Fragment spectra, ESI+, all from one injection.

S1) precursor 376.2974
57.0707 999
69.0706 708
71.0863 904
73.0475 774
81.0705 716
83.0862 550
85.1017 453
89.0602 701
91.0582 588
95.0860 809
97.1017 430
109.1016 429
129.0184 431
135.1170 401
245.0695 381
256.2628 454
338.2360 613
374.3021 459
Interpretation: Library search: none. No formula scored well. Small ions: 135.1170 C10H15+, 109.1016 C8H13+, 97.1017 C7H13+, 95.0860 C7H11+, 89.0602 C4H9O2+, 85.1017 C6H13+, 83.0862 C6H11+, 81.0705 C6H9+, 71.0863 C5H11+, 69.0706 C5H9+, 57.0707 C4H9+. Commonly read as 89.0602 (polyethylene glycol unit), though other structures fit. Eluted at 35.9 min.

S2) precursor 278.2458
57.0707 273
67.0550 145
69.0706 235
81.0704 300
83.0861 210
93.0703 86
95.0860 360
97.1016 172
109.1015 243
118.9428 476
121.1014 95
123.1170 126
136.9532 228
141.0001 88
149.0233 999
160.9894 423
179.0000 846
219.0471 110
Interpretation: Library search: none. No formula scored well. Small ions: 97.1016 C7H13+, 83.0861 C6H11+, 69.0706 C5H9+, 67.0550 C5H7+, 57.0707 C4H9+. Eluted at 35.9 min.

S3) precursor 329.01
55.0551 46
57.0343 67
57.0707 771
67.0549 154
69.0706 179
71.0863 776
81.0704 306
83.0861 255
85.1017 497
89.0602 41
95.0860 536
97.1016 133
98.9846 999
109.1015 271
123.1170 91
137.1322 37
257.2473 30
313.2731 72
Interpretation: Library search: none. No formula scored well. Small ions: 123.1170 C9H15+, 109.1015 C8H13+, 97.1016 C7H13+, 95.0860 C7H11+, 85.1017 C6H13+, 83.0861 C6H11+, 81.0704 C6H9+, 71.0863 C5H11+, 69.0706 C5H9+, 67.0549 C5H7+, 57.0707 C4H9+, 57.0343 C3H5O+. Eluted at 35.9 min.

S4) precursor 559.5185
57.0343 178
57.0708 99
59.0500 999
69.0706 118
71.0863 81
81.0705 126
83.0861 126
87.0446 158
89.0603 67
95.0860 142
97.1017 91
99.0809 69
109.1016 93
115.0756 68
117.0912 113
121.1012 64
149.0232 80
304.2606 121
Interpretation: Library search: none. No formula scored well. Small ions: 121.1012 C9H13+, 117.0912 C6H13O2+, 115.0756 C6H11O2+, 109.1016 C8H13+, 99.0809 C6H11O+, 97.1017 C7H13+, 95.0860 C7H11+, 89.0603 C4H9O2+, 87.0446 C4H7O2+, 83.0861 C6H11+, 81.0705 C6H9+, 71.0863 C5H11+, 69.0706 C5H9+, 59.0500 C3H7O+, 57.0343 C3H5O+. Eluted at 35.9 min.

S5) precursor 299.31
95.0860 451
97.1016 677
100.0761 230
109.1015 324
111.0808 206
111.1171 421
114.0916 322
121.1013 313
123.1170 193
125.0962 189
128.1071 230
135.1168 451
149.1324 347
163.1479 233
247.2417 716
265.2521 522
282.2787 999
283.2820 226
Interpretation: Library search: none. No formula scored well. Small ions: 97.1016 C7H13+, 95.0860 C7H11+. Eluted at 35.9 min.

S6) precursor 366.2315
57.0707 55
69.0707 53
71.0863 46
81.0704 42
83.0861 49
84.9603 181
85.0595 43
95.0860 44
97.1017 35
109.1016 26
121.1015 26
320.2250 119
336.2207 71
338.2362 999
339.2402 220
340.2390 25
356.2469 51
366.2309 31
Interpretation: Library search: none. No formula scored well. Small ions: 69.0707 C5H9+, 57.0707 C4H9+. Eluted at 35.9 min.

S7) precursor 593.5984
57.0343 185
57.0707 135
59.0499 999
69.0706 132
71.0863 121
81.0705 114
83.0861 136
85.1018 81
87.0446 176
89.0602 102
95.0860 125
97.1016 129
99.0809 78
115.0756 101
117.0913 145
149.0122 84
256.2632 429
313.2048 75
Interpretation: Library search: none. No formula scored well. Small ions: 117.0913 C6H13O2+, 115.0756 C6H11O2+, 99.0809 C6H11O+, 97.1016 C7H13+, 95.0860 C7H11+, 89.0602 C4H9O2+, 87.0446 C4H7O2+, 85.1018 C6H13+, 83.0861 C6H11+, 81.0705 C6H9+, 71.0863 C5H11+, 69.0706 C5H9+, 59.0499 C3H7O+, 57.0707 C4H9+, 57.0343 C3H5O+. Eluted at 35.9 min.

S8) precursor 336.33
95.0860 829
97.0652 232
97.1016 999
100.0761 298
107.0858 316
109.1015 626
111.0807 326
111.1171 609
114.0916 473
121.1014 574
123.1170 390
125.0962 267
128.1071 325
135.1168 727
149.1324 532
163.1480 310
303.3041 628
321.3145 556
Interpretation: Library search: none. No formula scored well. Small ions: 135.1168 C10H15+, 123.1170 C9H15+, 121.1014 C9H13+, 114.0916 C6H12NO+, 111.1171 C8H15+, 111.0807 C7H11O+, 109.1015 C8H13+, 107.0858 C8H11+, 100.0761 C5H10NO+, 97.1016 C7H13+, 97.0652 C6H9O+, 95.0860 C7H11+. Eluted at 36.0 min.

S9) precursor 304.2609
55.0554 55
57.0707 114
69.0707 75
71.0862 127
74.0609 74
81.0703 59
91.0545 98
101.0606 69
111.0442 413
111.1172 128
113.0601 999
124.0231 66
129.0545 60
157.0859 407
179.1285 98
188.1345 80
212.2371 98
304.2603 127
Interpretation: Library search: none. No formula scored well. Small ions: 111.1172 C8H15+, 101.0606 C5H9O2+, 91.0545 C7H7+, 81.0703 C6H9+, 74.0609 C3H8NO+, 71.0862 C5H11+, 69.0707 C5H9+, 57.0707 C4H9+. Eluted at 36.0 min.

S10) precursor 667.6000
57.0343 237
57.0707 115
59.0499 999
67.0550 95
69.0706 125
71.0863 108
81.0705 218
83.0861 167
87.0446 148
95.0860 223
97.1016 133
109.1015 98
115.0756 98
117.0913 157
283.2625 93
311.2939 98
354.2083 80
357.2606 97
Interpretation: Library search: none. No formula scored well. Small ions: 117.0913 C6H13O2+, 115.0756 C6H11O2+, 109.1015 C8H13+, 97.1016 C7H13+, 95.0860 C7H11+, 87.0446 C4H7O2+, 83.0861 C6H11+, 81.0705 C6H9+, 71.0863 C5H11+, 69.0706 C5H9+, 67.0550 C5H7+, 59.0499 C3H7O+, 57.0707 C4H9+, 57.0343 C3H5O+. Eluted at 36.0 min.

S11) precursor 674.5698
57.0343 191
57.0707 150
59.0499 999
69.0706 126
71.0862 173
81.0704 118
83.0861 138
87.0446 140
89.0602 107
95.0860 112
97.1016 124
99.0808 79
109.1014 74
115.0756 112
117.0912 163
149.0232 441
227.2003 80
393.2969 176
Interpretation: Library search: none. No formula scored well. Small ions: 117.0912 C6H13O2+, 115.0756 C6H11O2+, 109.1014 C8H13+, 99.0808 C6H11O+, 97.1016 C7H13+, 95.0860 C7H11+, 89.0602 C4H9O2+, 87.0446 C4H7O2+, 83.0861 C6H11+, 81.0704 C6H9+, 71.0862 C5H11+, 69.0706 C5H9+, 59.0499 C3H7O+, 57.0707 C4H9+, 57.0343 C3H5O+. Eluted at 36.0 min.

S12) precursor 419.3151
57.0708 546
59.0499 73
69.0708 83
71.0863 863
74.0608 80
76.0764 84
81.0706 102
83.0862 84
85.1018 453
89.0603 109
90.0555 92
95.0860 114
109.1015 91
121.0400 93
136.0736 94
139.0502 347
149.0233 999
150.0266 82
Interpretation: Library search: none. No formula scored well. Small ions: 139.0502 C6H7N2O2+, 109.1015 C8H13+, 95.0860 C7H11+, 90.0555 C3H8NO2+, 89.0603 C4H9O2+, 85.1018 C6H13+, 83.0862 C6H11+, 81.0706 C6H9+, 76.0764 C3H10NO+, 74.0608 C3H8NO+, 71.0863 C5H11+, 69.0708 C5H9+, 59.0499 C3H7O+. Eluted at 36.0 min.

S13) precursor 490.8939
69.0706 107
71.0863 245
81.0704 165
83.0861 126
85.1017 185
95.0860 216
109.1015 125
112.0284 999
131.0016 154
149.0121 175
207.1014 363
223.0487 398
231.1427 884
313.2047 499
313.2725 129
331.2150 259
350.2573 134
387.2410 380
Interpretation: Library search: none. No formula scored well. Small ions: 109.1015 C8H13+, 95.0860 C7H11+, 85.1017 C6H13+, 83.0861 C6H11+, 81.0704 C6H9+, 71.0863 C5H11+, 69.0706 C5H9+. Eluted at 36.0 min.

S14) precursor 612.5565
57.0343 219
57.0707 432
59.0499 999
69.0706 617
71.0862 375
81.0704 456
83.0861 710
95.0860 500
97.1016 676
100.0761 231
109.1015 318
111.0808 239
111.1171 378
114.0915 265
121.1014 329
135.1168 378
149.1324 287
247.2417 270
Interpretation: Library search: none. No formula scored well. Small ions: 135.1168 C10H15+, 121.1014 C9H13+, 114.0915 C6H12NO+, 111.1171 C8H15+, 111.0808 C7H11O+, 109.1015 C8H13+, 100.0761 C5H10NO+, 97.1016 C7H13+, 95.0860 C7H11+, 83.0861 C6H11+, 81.0704 C6H9+, 71.0862 C5H11+, 69.0706 C5H9+, 59.0499 C3H7O+, 57.0707 C4H9+, 57.0343 C3H5O+. Eluted at 36.0 min.

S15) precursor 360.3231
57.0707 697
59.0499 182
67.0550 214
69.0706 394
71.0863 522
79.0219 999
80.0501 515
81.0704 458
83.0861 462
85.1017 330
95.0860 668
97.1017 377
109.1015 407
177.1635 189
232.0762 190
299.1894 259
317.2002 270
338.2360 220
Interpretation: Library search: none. No formula scored well. Small ions: 109.1015 C8H13+, 97.1017 C7H13+, 95.0860 C7H11+, 85.1017 C6H13+, 83.0861 C6H11+, 81.0704 C6H9+, 80.0501 C5H6N+, 71.0863 C5H11+, 69.0706 C5H9+, 67.0550 C5H7+, 59.0499 C3H7O+, 57.0707 C4H9+. Eluted at 36.0 min.

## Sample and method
Organism: Theonella swinhoei
Instrument: Q Exactive
Preparation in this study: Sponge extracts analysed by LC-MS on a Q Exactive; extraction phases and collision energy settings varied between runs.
Dataset: Theonella swinhoei (white chemotype)
Accession: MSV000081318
